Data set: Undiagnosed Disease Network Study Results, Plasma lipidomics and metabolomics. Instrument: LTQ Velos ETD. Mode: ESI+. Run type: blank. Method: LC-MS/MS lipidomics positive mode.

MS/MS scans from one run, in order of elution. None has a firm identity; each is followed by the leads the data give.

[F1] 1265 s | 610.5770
255.2323,127 <C16H31O2+> / 283.2633,999 <C18H35O2+> / 311.2945,138 <C20H39O2+> / 610.5774,288 <precursor>
Identity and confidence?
Ion formula probably C38H76NO4+.
Chance of each structure for C38H76NO4 [M]+: bis(2-hexadecanoyloxyethyl)-dimethylazanium, CCCCCCCCCCCCCCCC(=O)OCC[N+](C)(C)CCOC(=O)CCCCCCCCCCCCCCC 0.20; other 0.80

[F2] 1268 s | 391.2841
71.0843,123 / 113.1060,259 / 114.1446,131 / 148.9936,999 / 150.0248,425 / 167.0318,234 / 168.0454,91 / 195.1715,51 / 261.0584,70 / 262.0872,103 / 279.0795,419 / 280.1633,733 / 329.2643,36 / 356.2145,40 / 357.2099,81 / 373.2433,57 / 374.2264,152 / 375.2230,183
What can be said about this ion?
The ion is C24H39O4+. This scan alone may not settle the call. Much of the strong signal is not assigned to this ion.

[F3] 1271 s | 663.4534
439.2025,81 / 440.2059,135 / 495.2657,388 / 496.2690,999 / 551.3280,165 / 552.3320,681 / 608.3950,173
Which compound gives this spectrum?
The ion is C42H64O4P+. This scan alone may not settle the call.

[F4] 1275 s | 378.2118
97.0643,909 <C6H9O+> / 99.0436,999 <C5H7O2+> / 101.0590,408 <C5H9O2+> / 113.0596,602 <C6H9O2+> / 115.0752,440 <C6H11O2+> / 123.0804,342 <C8H11O+> / 131.0701,418 <C6H11O3+> / 141.0905,392 <C8H13O2+> / 142.0982,329 / 157.0854,290 <C8H13O3+> / 166.1301,291 / 168.1827,270 / 257.1242,250 / 276.0058,347 / 300.2696,254 / 318.0180,387 / 346.6795,249 / 360.1137,388 / 360.2556,344
Identity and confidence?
Ion formula probably C17H32NO8+. The call may need more than this one scan.

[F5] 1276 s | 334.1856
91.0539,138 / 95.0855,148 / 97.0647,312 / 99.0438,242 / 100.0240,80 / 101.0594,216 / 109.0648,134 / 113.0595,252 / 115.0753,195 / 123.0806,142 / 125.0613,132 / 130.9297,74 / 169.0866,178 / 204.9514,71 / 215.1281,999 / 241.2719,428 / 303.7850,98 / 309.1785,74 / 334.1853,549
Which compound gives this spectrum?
Small ions: 123.0806 C8H11O+, 115.0753 C6H11O2+, 113.0595 C6H9O2+, 109.0648 C7H9O+, 101.0594 C5H9O2+, 99.0438 C5H7O2+, 97.0647 C6H9O+, 95.0855 C7H11+, 91.0539 C7H7+. No confident formula. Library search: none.

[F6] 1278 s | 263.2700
104.9921,74 / 132.1384,999 <C7H18NO+>
What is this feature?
Ion formula probably C14H35N2O2+.

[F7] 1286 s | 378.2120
97.0646,839 <C6H9O+> / 99.0439,999 <C5H7O2+> / 101.0596,436 <C5H9O2+> / 104.8525,202 / 107.9957,197 / 109.1015,346 <C8H13+> / 113.0593,335 <C6H9O2+> / 115.0751,392 <C6H11O2+> / 117.8425,169 / 121.0009,263 / 123.0801,471 <C8H11O+> / 123.1174,236 <C9H15+> / 131.0712,248 <C6H11O3+> / 133.0857,343 <C6H13O3+> / 137.0951,270 / 141.0919,428 <C8H13O2+> / 142.0986,267 / 156.0085,217 / 257.9958,405 / 276.0083,286 / 318.0124,300 / 318.2042,232 / 360.1115,362 / 360.2556,237 / 360.3224,274
Which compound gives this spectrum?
Ion formula probably C17H32NO8+. The call may need more than this one scan.

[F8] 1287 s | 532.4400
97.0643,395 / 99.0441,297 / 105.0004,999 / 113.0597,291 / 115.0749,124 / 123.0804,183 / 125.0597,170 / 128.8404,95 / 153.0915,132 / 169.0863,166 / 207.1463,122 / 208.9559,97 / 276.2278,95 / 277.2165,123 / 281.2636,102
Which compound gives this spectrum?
Candidate ion formulas, none certain: C30H62NO4S+ 0.70. Top candidate: [M+H]+ of C30H61NO4S. Assuming C30H62NO4S+: fragment formulas: 277.2165 C18H29O2+, 169.0863 C9H13O3+, 153.0915 C9H13O2+, 125.0597 C7H9O2+, 123.0804 C8H11O+, 115.0749 C6H11O2+, 113.0597 C6H9O2+, 105.0004 C3H5O2S+, 99.0441 C5H7O2+, 97.0643 C6H9O+. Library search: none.

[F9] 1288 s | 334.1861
91.0539,143 <C7H7+> / 97.0647,248 <C6H9O+> / 99.0438,206 <C5H7O2+> / 101.0594,119 <C5H9O2+> / 109.0654,61 <C7H9O+> / 113.0597,129 <C6H9O2+> / 115.0755,88 <C6H11O2+> / 119.0861,78 <C9H11+> / 120.0892,87 / 123.0805,146 <C8H11O+> / 169.0858,124 <C9H13O3+> / 215.1280,999 <C11H19O4+> / 217.0942,50 / 240.2686,194 / 241.2722,332 / 316.1910,126 / 316.2224,106 / 316.2955,63
Identity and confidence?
Ion formula probably C15H28NO7+. This scan alone may not settle the call.

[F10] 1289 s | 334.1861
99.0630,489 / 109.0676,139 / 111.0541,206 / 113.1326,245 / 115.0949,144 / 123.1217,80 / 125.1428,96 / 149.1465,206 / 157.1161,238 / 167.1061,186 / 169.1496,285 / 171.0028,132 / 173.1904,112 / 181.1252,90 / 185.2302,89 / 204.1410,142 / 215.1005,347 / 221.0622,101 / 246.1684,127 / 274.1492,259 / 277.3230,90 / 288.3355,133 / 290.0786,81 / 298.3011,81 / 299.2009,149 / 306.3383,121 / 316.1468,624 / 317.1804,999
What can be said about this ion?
Ion formula probably C15H28NO7+. This scan alone may not settle the call. Much of the strong signal is not assigned to this ion.

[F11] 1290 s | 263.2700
104.9921,71 / 132.1383,999 <C7H18NO+>
What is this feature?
Ion formula probably C14H35N2O2+.

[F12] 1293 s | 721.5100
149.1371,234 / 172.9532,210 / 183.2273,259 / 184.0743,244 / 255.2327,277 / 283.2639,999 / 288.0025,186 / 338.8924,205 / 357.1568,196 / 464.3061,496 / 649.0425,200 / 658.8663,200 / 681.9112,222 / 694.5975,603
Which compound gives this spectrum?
Ion formula probably C38H73O12+. This scan alone may not settle the call.

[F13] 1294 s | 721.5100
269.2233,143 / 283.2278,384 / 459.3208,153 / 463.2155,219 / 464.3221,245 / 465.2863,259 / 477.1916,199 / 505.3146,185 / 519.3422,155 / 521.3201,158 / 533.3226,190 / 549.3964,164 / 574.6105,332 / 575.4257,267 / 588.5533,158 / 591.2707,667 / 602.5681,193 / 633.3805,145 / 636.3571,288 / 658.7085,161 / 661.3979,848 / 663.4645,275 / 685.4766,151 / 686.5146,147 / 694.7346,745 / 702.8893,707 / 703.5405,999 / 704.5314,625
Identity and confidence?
Ion formula probably C38H73O12+. This scan alone may not settle the call.

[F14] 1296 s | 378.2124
92.9317,166 / 95.0851,353 <C7H11+> / 97.0646,809 <C6H9O+> / 99.0437,999 <C5H7O2+> / 101.0602,350 <C5H9O2+> / 113.0592,380 <C6H9O2+> / 123.0805,206 <C8H11O+> / 131.0700,224 <C6H11O3+> / 135.9712,187 / 141.0907,331 <C8H13O2+> / 257.9946,255 / 262.2684,163 / 276.0072,233 / 359.2553,207 / 360.1151,455 / 360.2525,250
Best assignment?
Ion formula probably C17H32NO8+.

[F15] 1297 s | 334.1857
91.0541,126 <C7H7+> / 95.0853,96 <C7H11+> / 97.0643,303 <C6H9O+> / 99.0437,281 <C5H7O2+> / 101.0592,171 <C5H9O2+> / 109.1002,68 / 109.9352,62 / 113.0594,130 <C6H9O2+> / 115.0746,118 <C6H11O2+> / 123.0813,123 <C8H11O+> / 131.0700,128 <C6H11O3+> / 154.0125,61 <C6H4NO4+> / 169.0855,145 <C9H13O3+> / 215.1276,999 <C11H19O4+> / 239.9722,64 / 241.2719,329 / 309.7639,92 / 316.1816,61
Identity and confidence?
Ion formula probably C15H28NO7+. This scan alone may not settle the call.

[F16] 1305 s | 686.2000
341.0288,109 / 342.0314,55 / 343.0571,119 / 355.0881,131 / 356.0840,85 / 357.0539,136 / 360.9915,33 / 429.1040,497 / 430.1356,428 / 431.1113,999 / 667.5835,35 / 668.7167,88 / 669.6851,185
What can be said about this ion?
Likely siloxane background ion. This scan alone may not settle the call.

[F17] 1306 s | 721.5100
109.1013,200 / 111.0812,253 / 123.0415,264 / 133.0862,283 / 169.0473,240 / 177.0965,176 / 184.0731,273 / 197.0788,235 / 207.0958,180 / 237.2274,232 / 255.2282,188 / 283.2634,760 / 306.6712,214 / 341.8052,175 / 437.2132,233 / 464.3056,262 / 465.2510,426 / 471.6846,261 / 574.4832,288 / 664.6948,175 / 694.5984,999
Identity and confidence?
Ion formula probably C38H73O12+. This scan alone may not settle the call.

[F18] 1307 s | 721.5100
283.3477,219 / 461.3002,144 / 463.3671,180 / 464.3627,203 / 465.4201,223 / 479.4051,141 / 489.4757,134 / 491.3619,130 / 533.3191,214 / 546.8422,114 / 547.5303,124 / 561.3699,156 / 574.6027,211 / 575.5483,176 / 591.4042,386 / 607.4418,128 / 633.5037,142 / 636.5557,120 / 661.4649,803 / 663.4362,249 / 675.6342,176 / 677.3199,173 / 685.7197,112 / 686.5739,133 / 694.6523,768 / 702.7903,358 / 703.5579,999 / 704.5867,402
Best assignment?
Ion formula probably C38H73O12+. This scan alone may not settle the call.

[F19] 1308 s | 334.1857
91.0540,117 <C7H7+> / 95.0854,80 <C7H11+> / 97.0646,265 <C6H9O+> / 99.0441,235 <C5H7O2+> / 101.0596,257 <C5H9O2+> / 109.0642,92 <C7H9O+> / 111.0442,94 <C6H7O2+> / 113.0599,239 <C6H9O2+> / 115.0754,171 <C6H11O2+> / 131.0705,141 <C6H11O3+> / 132.9063,59 / 143.1726,57 / 162.1429,59 / 169.0859,204 <C9H13O3+> / 185.1723,78 / 215.1279,999 <C11H19O4+> / 236.9135,67 / 240.2723,86 / 241.2714,226
Best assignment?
Ion formula probably C15H28NO7+. The call may need more than this one scan.
